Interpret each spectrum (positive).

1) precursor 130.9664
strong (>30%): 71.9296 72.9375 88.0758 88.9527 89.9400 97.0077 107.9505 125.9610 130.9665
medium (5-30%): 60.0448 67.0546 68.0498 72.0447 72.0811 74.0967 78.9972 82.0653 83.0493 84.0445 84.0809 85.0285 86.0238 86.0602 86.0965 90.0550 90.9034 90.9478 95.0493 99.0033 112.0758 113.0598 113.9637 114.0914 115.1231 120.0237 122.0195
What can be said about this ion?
Likely iron adduct ion: FeC2H5NO2+. Observed at 3 s.

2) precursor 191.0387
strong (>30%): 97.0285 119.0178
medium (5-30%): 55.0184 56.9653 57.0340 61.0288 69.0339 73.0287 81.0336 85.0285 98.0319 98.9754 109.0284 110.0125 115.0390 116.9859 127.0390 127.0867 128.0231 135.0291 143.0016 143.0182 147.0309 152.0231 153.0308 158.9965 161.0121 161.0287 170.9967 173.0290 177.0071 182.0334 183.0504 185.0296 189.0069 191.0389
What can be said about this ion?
Low-mass fragments fit 127.0390 C6H7O3+, 115.0390 C5H7O3+, 97.0285 C5H5O2+, 85.0285 C4H5O2+, 81.0336 C5H5O+, 73.0287 C3H5O2+, 69.0339 C4H5O+, 61.0288 C2H5O2+, 55.0184 C3H3O+. Observed at 16 s.

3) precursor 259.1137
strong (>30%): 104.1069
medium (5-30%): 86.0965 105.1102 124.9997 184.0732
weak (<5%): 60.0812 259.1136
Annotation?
The ion is C8H21NO6P+. Likely class: Glycerophospholipids. The selected precursor is its M+1 isotope peak. Observed at 17 s.

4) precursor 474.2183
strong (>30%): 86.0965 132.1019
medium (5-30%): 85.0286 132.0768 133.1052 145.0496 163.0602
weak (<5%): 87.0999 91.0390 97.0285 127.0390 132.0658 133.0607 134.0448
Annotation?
Tentative composition C18H36NO13+. This ion alone may not settle the call. Observed at 19 s.
Peaks:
85.0286 C4H5O2+
86.0965 C5H12N+
127.0390 C6H7O3+
132.1019 C6H14NO2+
145.0496 C6H9O4+
163.0602 C6H11O5+

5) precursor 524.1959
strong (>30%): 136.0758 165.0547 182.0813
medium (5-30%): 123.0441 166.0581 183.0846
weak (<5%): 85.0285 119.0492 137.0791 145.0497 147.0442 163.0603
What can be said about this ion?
Tentative composition C19H35NNaO14+. This ion alone may not settle the call. Observed at 20 s.
Peaks:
123.0441 C7H7O2+
136.0758 C8H10NO+
165.0547 C9H9O3+
182.0813 C9H12NO3+

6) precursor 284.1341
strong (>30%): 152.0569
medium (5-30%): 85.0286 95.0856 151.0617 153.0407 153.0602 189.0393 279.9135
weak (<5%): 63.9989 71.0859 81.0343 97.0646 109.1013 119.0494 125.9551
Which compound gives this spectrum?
Low-mass fragments fit 151.0617 C6H7N4O+. Observed at 21 s.

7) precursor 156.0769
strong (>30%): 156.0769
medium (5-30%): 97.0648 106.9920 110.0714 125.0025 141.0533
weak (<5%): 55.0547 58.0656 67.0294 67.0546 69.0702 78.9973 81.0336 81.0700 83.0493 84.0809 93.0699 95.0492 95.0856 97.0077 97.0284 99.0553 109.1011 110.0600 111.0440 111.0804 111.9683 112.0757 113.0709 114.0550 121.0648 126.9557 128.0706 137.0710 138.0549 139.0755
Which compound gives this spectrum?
C6H10N3O2+; most likely C6H9N3O2 as [M+H]+. No structure assigned. Observed at 31 s.

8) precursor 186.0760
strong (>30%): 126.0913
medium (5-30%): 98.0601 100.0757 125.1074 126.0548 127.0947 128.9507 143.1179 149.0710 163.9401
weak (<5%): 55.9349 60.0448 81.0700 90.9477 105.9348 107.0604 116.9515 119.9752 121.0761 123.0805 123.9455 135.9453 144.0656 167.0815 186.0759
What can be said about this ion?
Tentative composition C8H12NO4+. Observed at 32 s.
Peaks:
81.0700 C6H9+
98.0601 C5H8NO+ (loss of C3H4O3)
100.0757 C5H10NO+ (loss of C3H2O3)
126.0548 C6H8NO2+ (loss of C2H4O2)
186.0759 C8H12NO4+ (precursor)

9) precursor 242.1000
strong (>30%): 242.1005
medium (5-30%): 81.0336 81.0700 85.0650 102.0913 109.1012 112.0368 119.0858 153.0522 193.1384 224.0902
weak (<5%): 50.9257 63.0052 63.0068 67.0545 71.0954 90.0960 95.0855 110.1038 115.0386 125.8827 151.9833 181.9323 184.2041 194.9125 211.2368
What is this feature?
Tentatively pantothenic acid, CC(C)(CO)C(O)C(=O)NCCC(=O)O or a related isomer (C9H17NO5, [M+Na]+). Observed at 33 s.
Peaks:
63.0068 CH3O3+
67.0545 C5H7+
81.0336 C5H5O+
81.0700 C6H9+
85.0650 C5H9O+
95.0855 C7H11+
102.0913 C5H12NO+
109.1012 C8H13+
112.0368 C3H7NNaO2+
115.0386 C5H7O3+
119.0858 C9H11+
153.0522 C6H10NaO3+ (loss of C3H7NO2)
224.0902 C9H15NNaO4+ (loss of H2O)
242.1005 C9H17NNaO5+ (precursor)
Candidates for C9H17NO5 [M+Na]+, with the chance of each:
pantothenic acid, CC(C)(CO)C(O)C(=O)NCCC(=O)O, p=36%
not listed, p=64%

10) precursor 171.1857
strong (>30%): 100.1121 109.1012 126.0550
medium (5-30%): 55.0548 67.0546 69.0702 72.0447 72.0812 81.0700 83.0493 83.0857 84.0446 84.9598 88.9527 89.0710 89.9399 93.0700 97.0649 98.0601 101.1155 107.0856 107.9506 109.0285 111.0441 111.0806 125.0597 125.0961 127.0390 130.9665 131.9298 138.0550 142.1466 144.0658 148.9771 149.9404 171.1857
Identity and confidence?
C10H23N2+; most likely C10H22N2 as [M+H]+. No structure assigned. Some main peaks are unassigned, so the spectrum may be mixed. Observed at 46 s.

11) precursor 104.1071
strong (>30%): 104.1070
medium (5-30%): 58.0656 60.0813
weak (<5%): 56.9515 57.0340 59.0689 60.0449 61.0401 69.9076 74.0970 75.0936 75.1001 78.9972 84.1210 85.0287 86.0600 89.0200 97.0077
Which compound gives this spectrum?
Likely Choline, C[N+](C)(C)CCO (C5H14NO, [M]+). Likely class: Organonitrogen compounds. This scan alone may not settle the call. Observed at 49 s.
Peaks:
57.0340 C3H5O+ (loss of C2H9N)
58.0656 C3H8N+ dimethyliminium
60.0449 C2H6NO+ (loss of C3H8)
60.0813 C3H10N+ protonated trimethylamine
74.0970 C4H12N+ (loss of CH2O)
104.1070 C5H14NO+ (precursor)
Candidates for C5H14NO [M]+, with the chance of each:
Choline, C[N+](C)(C)CCO, p=86%
not listed, p=14%

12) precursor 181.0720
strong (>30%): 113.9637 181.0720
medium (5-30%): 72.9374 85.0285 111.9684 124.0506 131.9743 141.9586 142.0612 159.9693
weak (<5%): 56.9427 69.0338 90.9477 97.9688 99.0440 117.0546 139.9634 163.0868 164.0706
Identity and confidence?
The ion is C7H9N4O2+. Some main peaks are unassigned, so the spectrum may be mixed. Observed at 52 s.

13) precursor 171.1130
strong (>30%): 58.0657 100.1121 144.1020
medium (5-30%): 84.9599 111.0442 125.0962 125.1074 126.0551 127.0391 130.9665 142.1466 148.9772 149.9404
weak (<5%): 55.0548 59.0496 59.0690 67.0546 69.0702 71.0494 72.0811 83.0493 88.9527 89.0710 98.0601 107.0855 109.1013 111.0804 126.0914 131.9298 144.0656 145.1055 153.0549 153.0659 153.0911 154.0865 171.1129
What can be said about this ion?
C8H15N2O2+; most likely C8H14N2O2 as [M+H]+. No structure assigned. Observed at 53 s.
Peaks:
58.0657 C3H8N+
59.0496 C3H7O+
89.0710 C3H9N2O+ (loss of C5H6O)
100.1121 C6H14N+ (loss of C2HNO2)
111.0442 C6H7O2+ (loss of C2H8N2)
125.1074 C7H13N2+ (loss of CH2O2)
126.0551 C6H8NO2+ (loss of C2H7N)
126.0914 C7H12NO+ (loss of CH3NO)
144.1020 C7H14NO2+ (loss of HCN)
171.1129 C8H15N2O2+ (precursor)

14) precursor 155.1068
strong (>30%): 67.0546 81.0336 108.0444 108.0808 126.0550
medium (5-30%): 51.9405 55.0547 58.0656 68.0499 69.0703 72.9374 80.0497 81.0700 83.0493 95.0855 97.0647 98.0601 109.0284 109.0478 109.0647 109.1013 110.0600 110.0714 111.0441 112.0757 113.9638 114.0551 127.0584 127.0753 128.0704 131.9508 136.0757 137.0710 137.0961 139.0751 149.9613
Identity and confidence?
C9H15O2+; most likely C9H14O2 as [M+H]+. No structure assigned. Some main peaks are unassigned, so the spectrum may be mixed. Observed at 57 s.

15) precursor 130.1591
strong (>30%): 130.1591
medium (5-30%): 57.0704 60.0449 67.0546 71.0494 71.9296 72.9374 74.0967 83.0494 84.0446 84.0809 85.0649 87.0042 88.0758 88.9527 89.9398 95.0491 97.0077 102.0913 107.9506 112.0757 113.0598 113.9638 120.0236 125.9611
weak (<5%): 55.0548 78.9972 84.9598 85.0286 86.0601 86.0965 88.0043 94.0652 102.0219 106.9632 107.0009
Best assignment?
Tentative composition C8H20N+. Observed at 65 s.

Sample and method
Organism: Homo sapiens
Acquired on: Q Exactive
Material: human milk
Tags: Human milk, Breastmilk
Accession: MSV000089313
